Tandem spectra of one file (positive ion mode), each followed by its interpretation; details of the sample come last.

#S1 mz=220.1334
220.1334 <100%> [C13H18NO2+ (precursor)]
202.1230 <2%> [C13H16NO+ (H2O lost)]
188.0920 <16%>
170.0814 <17%>
152.0711 <5%> [C8H10NO2+ (C5H8 lost)]
146.0816 <7%>
128.0708 <17%> [C6H10NO2+ (C7H8 lost)]
126.0551 <10%> [C6H8NO2+ (C7H10 lost)]
112.0756 <2%> [C6H10NO+ (C7H8O lost)]
111.0441 <9%> [C6H7O2+ (C7H11N lost)]
110.0602 <7%> [C6H8NO+ (C7H10O lost)]
86.0603 <3%> [C4H8NO+ (C9H10O lost)]
84.0446 <8%> [C4H6NO+ (C9H12O lost)]
83.0494 <5%> [C5H7O+ (C8H11NO lost)]
Identity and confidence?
Ion C13H18NO2+, likely [M+H]+ of C13H17NO2; structure open. Elutes at 1.2 min.

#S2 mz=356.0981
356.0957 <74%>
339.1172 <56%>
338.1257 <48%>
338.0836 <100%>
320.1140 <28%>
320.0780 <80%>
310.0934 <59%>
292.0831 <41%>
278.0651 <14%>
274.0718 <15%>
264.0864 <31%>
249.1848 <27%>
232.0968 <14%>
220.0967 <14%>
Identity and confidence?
Best ion formula, uncertain: C15H18NO9+. Elutes at 1.2 min.

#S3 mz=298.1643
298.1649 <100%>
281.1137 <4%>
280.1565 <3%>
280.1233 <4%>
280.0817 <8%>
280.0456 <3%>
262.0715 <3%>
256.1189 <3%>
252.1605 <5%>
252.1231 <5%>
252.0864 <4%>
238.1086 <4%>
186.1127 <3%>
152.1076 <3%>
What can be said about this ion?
Likely calcium adduct ion: CaC9H28N3O5+. Elutes at 1.2 min.

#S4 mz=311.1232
311.1240 <100%> [C14H19N2O6+ (precursor)]
294.0963 <8%>
293.1498 <6%>
293.1130 <42%> [C14H17N2O5+ (H2O lost)]
293.0759 <6%>
275.1018 <14%>
266.1033 <4%> [C13H16NO5+ (CH3NO lost)]
265.1185 <11%> [C13H17N2O4+ (CH2O2 lost)]
249.1242 <5%> [C13H17N2O3+ (CH2O3 lost)]
248.0915 <5%> [C13H14NO4+ (CH5NO2 lost)]
247.1093 <8%>
247.0603 <4%> [C13H11O5+ (CH8N2O lost)]
204.1021 <4%> [C12H14NO2+ (C2H5NO4 lost)]
175.0758 <4%> [C11H11O2+ (C3H8N2O4 lost)]
What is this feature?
Ion C14H19N2O6+, likely [M+H]+ of C14H18N2O6; structure open. Likely class: Carboxylic acids and derivatives. Elutes at 1.3 min.

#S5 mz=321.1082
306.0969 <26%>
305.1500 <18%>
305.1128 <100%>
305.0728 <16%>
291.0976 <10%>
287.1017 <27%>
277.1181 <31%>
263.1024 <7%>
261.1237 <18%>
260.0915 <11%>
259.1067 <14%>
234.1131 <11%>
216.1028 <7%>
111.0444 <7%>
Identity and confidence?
Composition C15H17N2O6+; not identified further. Another ion of the same compound would help confirm this. Elutes at 1.5 min.

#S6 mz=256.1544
256.1542 <100%> [C13H22NO4+ (precursor)]
239.1493 <5%>
238.1437 <15%> [C13H20NO3+ (H2O lost)]
238.1075 <3%>
238.0719 <4%>
238.0339 <3%>
220.1332 <3%> [C13H18NO2+ (2 H2O lost)]
210.0764 <4%>
196.1328 <5%> [C11H18NO2+ (C2H4O2 lost)]
182.1174 <2%> [C10H16NO2+ (C3H6O2 lost)]
158.0812 <6%> [C7H12NO3+ (C6H10O lost)]
133.0862 <5%> [C6H13O3+ (C7H9NO lost)]
111.0804 <4%> [C7H11O+ (C6H11NO3 lost)]
89.0597 <6%> [C4H9O2+ (C9H13NO2 lost)]
Annotation?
Best ion formula, uncertain: C13H22NO4+. Elutes at 1.5 min.

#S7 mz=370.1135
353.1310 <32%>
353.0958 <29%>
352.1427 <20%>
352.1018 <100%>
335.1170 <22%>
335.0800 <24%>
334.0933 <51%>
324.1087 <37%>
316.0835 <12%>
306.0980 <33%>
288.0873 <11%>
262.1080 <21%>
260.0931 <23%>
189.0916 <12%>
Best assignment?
Precursor loses 2 H2O to 334.0933, CH2O2 to 324.1087, CH2O2 + H2O to 306.0980. No confident formula. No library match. Elutes at 1.6 min.

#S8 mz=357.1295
357.1286 <87%> [C15H21N2O8+ (precursor)]
340.1023 <81%> [C15H18NO8+ (NH3 lost)]
339.1163 <100%>
339.0733 <35%>
322.0936 <49%> [C15H16NO7+ (H2O + NH3 lost)]
321.1038 <58%>
311.1222 <51%>
294.0982 <41%> [C14H16NO6+ (CH5NO2 lost)]
293.1065 <49%>
293.0668 <40%> [C14H13O7+ (CH8N2O lost)]
276.0870 <39%> [C14H14NO5+ (CH7NO3 lost)]
275.0931 <49%>
219.0662 <34%> [C12H11O4+ (C3H10N2O4 lost)]
189.0918 <32%> [C12H13O2+ (C3H8N2O6 lost)]
Best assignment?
Best ion formula, uncertain: C15H21N2O8+. Elutes at 1.6 min.

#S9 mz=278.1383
278.1396 <100%> [C15H20NO4+ (precursor)]
261.1238 <2%>
260.1670 <1%>
260.1297 <4%>
260.0929 <3%>
234.1488 <1%> [C14H20NO2+ (CO2 lost)]
232.1345 <3%> [C14H18NO2+ (CH2O2 lost)]
232.0976 <2%> [C13H14NO3+ (C2H6O lost)]
228.0663 <2%>
218.1185 <1%> [C13H16NO2+ (C2H4O2 lost)]
216.1391 <1%> [C14H18NO+ (CH2O3 lost)]
213.9237 <1%>
158.0818 <2%> [C7H12NO3+ (C8H8O lost)]
126.0915 <1%> [C7H12NO+ (C8H8O3 lost)]
Which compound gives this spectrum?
Composition C15H20NO4+; not identified further. Elutes at 1.8 min.

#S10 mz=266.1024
266.1023 <100%> [C13H16NO5+ (precursor)]
248.1303 <20%>
248.0911 <93%> [C13H14NO4+ (H2O lost)]
248.0533 <5%>
230.0819 <8%> [C13H12NO3+ (2 H2O lost)]
220.1321 <8%>
220.0976 <18%> [C12H14NO3+ (CH2O2 lost)]
204.1012 <9%> [C12H14NO2+ (CH2O3 lost)]
202.0863 <13%> [C12H12NO2+ (CH2O2 + H2O lost)]
188.0710 <9%> [C11H10NO2+ (C2H6O3 lost)]
174.0912 <9%> [C11H12NO+ (C2H4O4 lost)]
164.1438 <6%>
160.0762 <5%> [C10H10NO+ (C3H6O4 lost)]
138.1279 <12%>
Annotation?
Ion C13H16NO5+, likely [M+H]+ of C13H15NO5; structure open. This scan alone may not settle the call. Elutes at 1.9 min.

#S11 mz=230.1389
230.1384 <100%> [C11H20NO4+ (precursor)]
212.1277 <4%> [C11H18NO3+ (H2O lost)]
212.0919 <4%>
184.1331 <5%> [C10H18NO2+ (CH2O2 lost)]
170.1189 <7%>
170.0819 <7%> [C8H12NO3+ (C3H8O lost)]
152.1075 <5%> [C9H14NO+ (C2H6O3 lost)]
148.0607 <35%> [C5H10NO4+ (*NC(CCC(=O)O)C(=O)O)]
138.0548 <4%>
130.0501 <46%> [C5H8NO3+ (C6H12O lost)]
128.0706 <5%> [C6H10NO2+ (C5H10O2 lost)]
102.0551 <17%> [C4H8NO2+ (C7H12O2 lost)]
84.0447 <32%> [C4H6NO+ (C7H14O3 lost)]
83.0858 <11%> [C6H11+ (*C1CCCCC1)]
Annotation?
[M+H]+ of C11H19NO4, probably 2-(cyclohexylamino)pentanedioic acid, O=C(O)CCC(NC1CCCCC1)C(=O)O. Likely class: Carboxylic acids and derivatives. Elutes at 1.9 min.
Structure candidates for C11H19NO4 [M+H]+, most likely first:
- 2-(cyclohexylamino)pentanedioic acid, O=C(O)CCC(NC1CCCCC1)C(=O)O (0.71)
- something else (0.29)

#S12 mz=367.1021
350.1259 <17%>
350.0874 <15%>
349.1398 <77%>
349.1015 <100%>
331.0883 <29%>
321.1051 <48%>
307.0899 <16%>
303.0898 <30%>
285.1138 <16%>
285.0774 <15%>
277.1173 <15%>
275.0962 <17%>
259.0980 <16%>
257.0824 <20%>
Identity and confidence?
No confident formula. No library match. Elutes at 2.0 min.

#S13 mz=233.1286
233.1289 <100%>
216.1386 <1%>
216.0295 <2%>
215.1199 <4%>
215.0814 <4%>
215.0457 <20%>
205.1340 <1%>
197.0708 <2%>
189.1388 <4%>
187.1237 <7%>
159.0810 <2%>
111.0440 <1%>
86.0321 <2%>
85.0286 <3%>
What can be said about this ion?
Ion C13H17N2O2+, likely [M+H]+ of C13H16N2O2; structure open. Elutes at 2.1 min.

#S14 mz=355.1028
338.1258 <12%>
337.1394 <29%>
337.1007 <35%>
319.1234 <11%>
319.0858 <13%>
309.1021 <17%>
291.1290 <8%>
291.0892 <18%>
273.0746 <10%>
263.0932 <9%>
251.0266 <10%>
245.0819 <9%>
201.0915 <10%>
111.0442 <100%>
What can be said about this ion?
Ion C16H19O9+, likely [M+H]+ of C16H18O9; structure open. Elutes at 2.2 min.

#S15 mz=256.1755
239.1492 <98%> [C10H23O6+ (NH3 lost)]
238.1810 <4%>
238.1433 <4%>
238.1065 <6%>
238.0718 <8%>
210.1492 <3%>
197.0922 <5%>
196.1335 <7%>
195.1230 <6%> [C8H19O5+ (*OCCOCCOCCOCCO)]
182.1180 <5%>
177.1128 <10%> [C8H17O4+ (*CCOCCOCCOCCO)]
151.0966 <7%> [C6H15O4+ (*OCCOCCOCCO)]
133.0861 <74%> [C6H13O3+ (*CCOCCOCCO)]
89.0599 <100%> [C4H9O2+ (*CCOCCO)]
Which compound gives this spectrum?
[M+NH4]+ of C10H22O6, probably pentaethylene glycol, OCCOCCOCCOCCOCCO. Likely class: Organooxygen compounds. Elutes at 2.5 min.
Structure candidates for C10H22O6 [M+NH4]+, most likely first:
- pentaethylene glycol, OCCOCCOCCOCCOCCO (0.90)
- something else (0.10)

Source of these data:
Source given for the study: environmental samples
Mass spectrometer: Q-Exactive
Preparation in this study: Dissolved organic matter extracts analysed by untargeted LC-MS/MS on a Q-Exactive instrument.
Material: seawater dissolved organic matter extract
Method: Q-Exactive LC-MS/MS
Dataset: DOM Scripps Pier - 02162016
Tags: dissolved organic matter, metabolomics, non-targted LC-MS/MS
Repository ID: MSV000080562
